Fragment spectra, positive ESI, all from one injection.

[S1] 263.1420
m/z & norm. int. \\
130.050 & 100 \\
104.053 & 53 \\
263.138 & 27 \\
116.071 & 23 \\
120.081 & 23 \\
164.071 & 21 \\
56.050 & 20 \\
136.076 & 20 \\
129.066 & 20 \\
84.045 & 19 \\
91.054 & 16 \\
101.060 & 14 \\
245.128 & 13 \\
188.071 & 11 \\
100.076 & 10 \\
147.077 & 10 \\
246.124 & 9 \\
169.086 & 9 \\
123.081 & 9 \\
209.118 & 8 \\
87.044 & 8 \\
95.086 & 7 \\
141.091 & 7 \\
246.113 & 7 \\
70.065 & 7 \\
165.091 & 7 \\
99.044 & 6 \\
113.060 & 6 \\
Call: C14H19N2O3+; most likely C14H18N2O3 as [M+H]+. No structure assigned. Estimated probability 0.74. Retention time: 2.0 min.
Fragment ions: 56.050: C3H6N+; 70.065: C4H8N+; 84.045: C4H6NO+; 87.044: C4H7O2+; 91.054: C7H7+; 95.086: C7H11+; 99.044: C5H7O2+; 100.076: C5H10NO+; 101.060: C5H9O2+; 113.060: C6H9O2+; 116.071: C5H10NO2+; 120.081: C8H10N+; 123.081: C8H11O+; 129.066: C5H9N2O2+; 130.050: C5H8NO3+; 136.076: C8H10NO+; 141.091: C8H13O2+; 147.077: C5H11N2O3+; 164.071: C9H10NO2+ loss of C5H9NO; 165.091: C10H13O2+ loss of C4H6N2O; 169.086: C9H13O3+ loss of C5H6N2; 188.071: C11H10NO2+ loss of C3H9NO; 209.118: C12H17O3+ loss of C2H2N2; 245.128: C14H17N2O2+ loss of H2O; 246.113: C14H16NO3+ loss of NH3; 263.138: C14H19N2O3+ precursor

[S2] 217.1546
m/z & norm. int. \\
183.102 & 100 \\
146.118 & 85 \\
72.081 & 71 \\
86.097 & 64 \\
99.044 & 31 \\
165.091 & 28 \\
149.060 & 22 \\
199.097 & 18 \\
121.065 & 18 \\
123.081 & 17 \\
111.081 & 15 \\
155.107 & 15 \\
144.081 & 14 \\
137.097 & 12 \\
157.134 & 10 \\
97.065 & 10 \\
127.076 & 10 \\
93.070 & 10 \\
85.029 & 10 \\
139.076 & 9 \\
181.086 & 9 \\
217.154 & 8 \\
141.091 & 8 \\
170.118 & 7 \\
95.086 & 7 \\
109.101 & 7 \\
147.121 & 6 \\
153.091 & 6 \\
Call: C10H21N2O3+; most likely C10H20N2O3 as [M+H]+. No structure assigned. Likely class: Carboxylic acids and derivatives. Estimated probability 0.82. Retention time: 2.1 min.
Fragment ions: 72.081: C4H10N+; 85.029: C4H5O2+; 86.097: C5H12N+; 93.070: C7H9+; 95.086: C7H11+; 97.065: C6H9O+; 99.044: C5H7O2+; 109.101: C8H13+; 111.081: C7H11O+; 121.065: C8H9O+ loss of C2H12N2O2; 123.081: C8H11O+ loss of C2H10N2O2; 127.076: C7H11O2+ loss of C3H10N2O; 137.097: C9H13O+ loss of CH8N2O2; 139.076: C8H11O2+ loss of C2H10N2O; 141.091: C8H13O2+ loss of C2H8N2O; 146.118: C7H16NO2+ loss of C3H5NO; 153.091: C9H13O2+ loss of CH8N2O; 155.107: C9H15O2+ loss of CH6N2O; 157.134: C8H17N2O+ loss of C2H4O2; 170.118: C9H16NO2+ loss of CH5NO; 217.154: C10H21N2O3+ precursor

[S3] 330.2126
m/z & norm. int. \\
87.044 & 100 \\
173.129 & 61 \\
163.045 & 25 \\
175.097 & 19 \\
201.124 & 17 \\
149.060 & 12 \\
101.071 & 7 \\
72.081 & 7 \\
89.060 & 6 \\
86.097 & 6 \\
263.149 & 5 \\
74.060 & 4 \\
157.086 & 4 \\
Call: Low-mass fragments fit 173.129 C8H17N2O2+, 101.071 C4H9N2O+, 89.060 C4H9O2+, 87.044 C4H7O2+, 86.097 C5H12N+, 72.081 C4H10N+. Formula: undetermined. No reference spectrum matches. Retention time: 2.2 min.

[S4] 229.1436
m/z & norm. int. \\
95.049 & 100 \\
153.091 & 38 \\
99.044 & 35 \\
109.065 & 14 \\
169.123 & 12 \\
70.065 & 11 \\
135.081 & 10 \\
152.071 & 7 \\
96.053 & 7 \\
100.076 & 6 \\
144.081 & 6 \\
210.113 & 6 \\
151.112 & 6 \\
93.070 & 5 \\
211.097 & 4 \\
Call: Losses from the precursor: C2H4O2 to 169.123. Low-mass fragments fit 169.123 C10H17O2+, 151.112 C10H15O+, 144.081 C10H10N+, 109.065 C7H9O+, 99.044 C5H7O2+, 95.049 C6H7O+, 93.070 C7H9+, 70.065 C4H8N+. Formula: undetermined. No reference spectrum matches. Retention time: 2.1 min.

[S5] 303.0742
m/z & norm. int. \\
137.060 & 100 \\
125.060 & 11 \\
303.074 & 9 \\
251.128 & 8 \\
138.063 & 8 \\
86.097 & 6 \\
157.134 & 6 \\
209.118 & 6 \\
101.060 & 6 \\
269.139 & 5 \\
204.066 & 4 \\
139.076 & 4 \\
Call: [M+K]+ of C13H16N2O4, probably Phenylacetylglutamine, NC(=O)CCC(NC(=O)Cc1ccccc1)C(=O)O. Likely class: Carboxylic acids and derivatives. This ion alone may not settle the call. Estimated probability 0.87. Retention time: 2.1 min.
Fragment ions: 86.097: C5H12N+; 101.060: C5H9O2+; 125.060: C7H9O2+; 137.060: C8H9O2+; 139.076: C8H11O2+; 204.066: C11H10NO3+ loss of C2H6KNO; 303.074: C13H16KN2O4+ precursor

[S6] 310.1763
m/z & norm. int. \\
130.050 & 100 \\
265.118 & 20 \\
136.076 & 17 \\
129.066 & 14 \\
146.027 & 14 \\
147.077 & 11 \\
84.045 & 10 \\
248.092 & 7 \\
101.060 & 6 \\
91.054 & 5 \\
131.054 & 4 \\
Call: Ion formula probably C15H24N3O4+. Likely class: Carboxylic acids and derivatives. Estimated probability 0.89. Retention time: 2.1 min.
Fragment ions: 84.045: C4H6NO+; 91.054: C7H7+; 101.060: C5H9O2+; 129.066: C5H9N2O2+; 130.050: C5H8NO3+; 136.076: C8H10NO+; 147.077: C5H11N2O3+; 265.118: C13H17N2O4+ loss of C2H7N

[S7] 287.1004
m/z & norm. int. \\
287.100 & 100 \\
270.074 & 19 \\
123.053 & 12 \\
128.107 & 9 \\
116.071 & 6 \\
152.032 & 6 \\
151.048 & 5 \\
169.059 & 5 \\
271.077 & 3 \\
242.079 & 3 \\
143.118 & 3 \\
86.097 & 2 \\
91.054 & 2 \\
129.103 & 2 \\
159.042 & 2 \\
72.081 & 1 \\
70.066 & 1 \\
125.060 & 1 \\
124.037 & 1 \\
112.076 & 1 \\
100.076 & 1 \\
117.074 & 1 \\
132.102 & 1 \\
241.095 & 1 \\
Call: [M+Na]+ of C13H16N2O4, probably Phenylacetylglutamine, NC(=O)CCC(NC(=O)Cc1ccccc1)C(=O)O. Likely class: Carboxylic acids and derivatives. Estimated probability 0.86. Retention time: 2.1 min.
Candidates for C13H16N2O4 [M+Na]+, with the chance of each: Phenylacetylglutamine, NC(=O)CCC(NC(=O)Cc1ccccc1)C(=O)O 86%; something else 14%
Fragment ions: 70.066: C4H8N+; 72.081: C4H10N+; 86.097: C5H12N+; 91.054: C7H7+ benzyl/tropylium; 100.076: C5H10NO+; 112.076: C6H10NO+; 116.071: C5H10NO2+; 123.053: C4H8N2NaO+; 124.037: C4H7NNaO2+; 125.060: C7H9O2+; 128.107: C7H14NO+; 129.103: C6H13N2O+; 151.048: C5H8N2NaO2+; 152.032: C5H7NNaO3+; 159.042: C8H8NaO2+; 169.059: C5H10N2NaO3+; 241.095: C12H14N2NaO2+ loss of CH2O2; 242.079: C12H13NNaO3+ loss of CH3NO; 270.074: C13H13NNaO4+ loss of NH3; 287.100: C13H16N2NaO4+ precursor

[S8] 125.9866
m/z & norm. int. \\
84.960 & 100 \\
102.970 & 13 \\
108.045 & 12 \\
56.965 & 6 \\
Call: Likely calcium adduct ion: CaC3H4NO2+. Estimated probability 0.65. Retention time: 2.0 min.

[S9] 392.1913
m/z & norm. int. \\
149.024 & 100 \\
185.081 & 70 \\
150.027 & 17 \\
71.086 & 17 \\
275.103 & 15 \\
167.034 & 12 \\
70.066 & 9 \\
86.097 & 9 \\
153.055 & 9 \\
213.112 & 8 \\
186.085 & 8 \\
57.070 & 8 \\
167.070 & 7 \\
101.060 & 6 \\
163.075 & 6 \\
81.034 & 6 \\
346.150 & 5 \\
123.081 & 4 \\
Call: Ion formula probably C17H30NO9+. Estimated probability 0.60. Retention time: 2.2 min.
Fragment ions: 57.070: C4H9+; 71.086: C5H11+; 81.034: C5H5O+; 101.060: C5H9O2+; 123.081: C8H11O+; 149.024: C8H5O3+; 153.055: C8H9O3+; 163.075: C10H11O2+; 167.034: C8H7O4+; 167.070: C9H11O3+; 185.081: C9H13O4+; 213.112: C11H17O4+; 346.150: C15H24NO8+ loss of C2H6O

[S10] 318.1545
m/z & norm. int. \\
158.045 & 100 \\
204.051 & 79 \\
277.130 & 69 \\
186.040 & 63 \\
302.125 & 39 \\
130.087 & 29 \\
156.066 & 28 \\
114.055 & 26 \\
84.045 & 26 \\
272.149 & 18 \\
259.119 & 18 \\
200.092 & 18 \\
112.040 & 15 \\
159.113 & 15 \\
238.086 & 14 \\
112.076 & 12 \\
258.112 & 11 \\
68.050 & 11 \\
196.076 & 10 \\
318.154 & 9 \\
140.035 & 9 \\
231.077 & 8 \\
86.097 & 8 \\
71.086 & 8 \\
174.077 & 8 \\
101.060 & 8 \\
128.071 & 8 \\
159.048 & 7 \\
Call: Ion formula probably C14H24NO7+. Estimated probability 0.78. Retention time: 2.1 min.
Fragment ions: 68.050: C4H6N+; 71.086: C5H11+; 84.045: C4H6NO+; 86.097: C5H12N+; 101.060: C5H9O2+; 112.040: C5H6NO2+; 112.076: C6H10NO+; 114.055: C5H8NO2+; 128.071: C6H10NO2+; 130.087: C6H12NO2+; 140.035: C6H6NO3+; 156.066: C7H10NO3+; 158.045: C6H8NO4+; 174.077: C7H12NO4+; 186.040: C7H8NO5+; 200.092: C9H14NO4+; 204.051: C7H10NO6+; 272.149: C13H22NO5+ loss of CH2O2; 302.125: C13H20NO7+ loss of CH4; 318.154: C14H24NO7+ precursor

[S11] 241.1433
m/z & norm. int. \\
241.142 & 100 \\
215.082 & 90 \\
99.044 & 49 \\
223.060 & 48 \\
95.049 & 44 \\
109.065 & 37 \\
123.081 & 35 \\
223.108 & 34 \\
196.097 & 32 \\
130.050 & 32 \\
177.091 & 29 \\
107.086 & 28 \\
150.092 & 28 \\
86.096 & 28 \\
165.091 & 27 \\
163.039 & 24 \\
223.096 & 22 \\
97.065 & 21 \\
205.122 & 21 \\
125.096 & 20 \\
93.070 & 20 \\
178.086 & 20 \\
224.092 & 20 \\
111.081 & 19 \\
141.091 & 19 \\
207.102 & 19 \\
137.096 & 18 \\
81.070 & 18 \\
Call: Losses from the precursor: 2 H2O to 205.122. Low-mass fragments fit 141.091 C8H13O2+, 137.096 C9H13O+, 125.096 C8H13O+, 123.081 C8H11O+, 111.081 C7H11O+, 109.065 C7H9O+, 107.086 C8H11+, 99.044 C5H7O2+, 97.065 C6H9O+, 95.049 C6H7O+, 93.070 C7H9+, 86.096 C5H12N+, 81.070 C6H9+. Possible markers: 86.096 (leucine or isoleucine immonium). Formula: undetermined. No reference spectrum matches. Retention time: 2.2 min.

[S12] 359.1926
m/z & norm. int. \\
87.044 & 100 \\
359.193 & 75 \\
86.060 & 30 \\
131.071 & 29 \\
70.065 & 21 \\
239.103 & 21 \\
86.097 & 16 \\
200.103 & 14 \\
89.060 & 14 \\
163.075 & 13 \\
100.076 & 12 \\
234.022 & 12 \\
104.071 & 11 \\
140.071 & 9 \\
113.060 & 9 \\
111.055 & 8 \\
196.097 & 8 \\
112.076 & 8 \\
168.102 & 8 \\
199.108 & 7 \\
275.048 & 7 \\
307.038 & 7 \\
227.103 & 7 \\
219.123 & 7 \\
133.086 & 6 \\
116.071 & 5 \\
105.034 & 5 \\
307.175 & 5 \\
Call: Ion formula probably C15H27N4O6+. This spectrum alone may not be enough to confirm it. Estimated probability 0.58. Retention time: 2.1 min.
Fragment ions: 70.065: C4H8N+; 86.060: C4H8NO+; 86.097: C5H12N+; 87.044: C4H7O2+; 89.060: C4H9O2+; 100.076: C5H10NO+; 104.071: C4H10NO2+; 105.034: C7H5O+; 111.055: C5H7N2O+; 112.076: C6H10NO+; 113.060: C6H9O2+; 116.071: C5H10NO2+; 131.071: C6H11O3+; 133.086: C6H13O3+; 140.071: C7H10NO2+; 163.075: C10H11O2+; 168.102: C9H14NO2+; 196.097: C10H14NO3+; 199.108: C9H15N2O3+; 200.103: C8H14N3O3+; 219.123: C10H19O5+; 227.103: C10H15N2O4+; 239.103: C11H15N2O4+; 359.193: C15H27N4O6+ precursor

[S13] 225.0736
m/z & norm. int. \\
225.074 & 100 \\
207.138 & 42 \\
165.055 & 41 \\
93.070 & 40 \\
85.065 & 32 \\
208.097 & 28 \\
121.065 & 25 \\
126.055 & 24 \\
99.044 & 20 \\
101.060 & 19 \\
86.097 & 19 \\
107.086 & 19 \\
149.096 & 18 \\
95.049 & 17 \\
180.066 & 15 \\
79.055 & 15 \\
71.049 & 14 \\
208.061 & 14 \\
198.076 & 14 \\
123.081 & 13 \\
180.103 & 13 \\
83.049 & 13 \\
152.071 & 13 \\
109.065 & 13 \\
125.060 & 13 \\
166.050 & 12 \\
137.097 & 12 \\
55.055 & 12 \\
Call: Low-mass fragments fit 152.071 C8H10NO2+, 125.060 C7H9O2+, 123.081 C8H11O+, 109.065 C7H9O+, 101.060 C5H9O2+, 99.044 C5H7O2+, 95.049 C6H7O+, 93.070 C7H9+, 85.065 C5H9O+, 83.049 C5H7O+, 79.055 C6H7+, 71.049 C4H7O+, 55.055 C4H7+. Formula: undetermined. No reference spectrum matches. Retention time: 2.1 min.

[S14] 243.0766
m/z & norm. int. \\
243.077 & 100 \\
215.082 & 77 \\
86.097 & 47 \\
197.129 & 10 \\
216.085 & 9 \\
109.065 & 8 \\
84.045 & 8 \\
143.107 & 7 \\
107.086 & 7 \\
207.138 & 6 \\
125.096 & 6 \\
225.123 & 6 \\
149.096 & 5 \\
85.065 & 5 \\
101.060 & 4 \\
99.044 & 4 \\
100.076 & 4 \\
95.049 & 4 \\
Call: C13H11N2O3+; most likely C13H10N2O3 as [M+H]+. No structure assigned. Estimated probability 0.82. Retention time: 2.1 min.
Fragment ions: 84.045: C4H6NO+; 95.049: C6H7O+; 99.044: C5H7O2+; 215.082: C12H11N2O2+ loss of CO; 243.077: C13H11N2O3+ precursor

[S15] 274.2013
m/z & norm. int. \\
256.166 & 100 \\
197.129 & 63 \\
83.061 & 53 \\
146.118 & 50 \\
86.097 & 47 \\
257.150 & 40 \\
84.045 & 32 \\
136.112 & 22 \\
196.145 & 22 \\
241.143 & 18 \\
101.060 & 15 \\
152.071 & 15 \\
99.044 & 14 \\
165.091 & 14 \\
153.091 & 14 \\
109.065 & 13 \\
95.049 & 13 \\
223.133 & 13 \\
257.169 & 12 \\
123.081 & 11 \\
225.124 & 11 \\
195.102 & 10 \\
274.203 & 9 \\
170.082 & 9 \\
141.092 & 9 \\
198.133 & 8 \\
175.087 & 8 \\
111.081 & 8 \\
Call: Ion formula probably C14H28NO4+. This scan alone may not settle the call. Retention time: 2.1 min.

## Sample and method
Organism or sample type: Homo sapiens
MS platform: Q Exactive
Study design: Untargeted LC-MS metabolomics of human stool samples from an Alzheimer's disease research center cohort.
Material: stool
Study: U19 Stanford ADRC Samples
MassIVE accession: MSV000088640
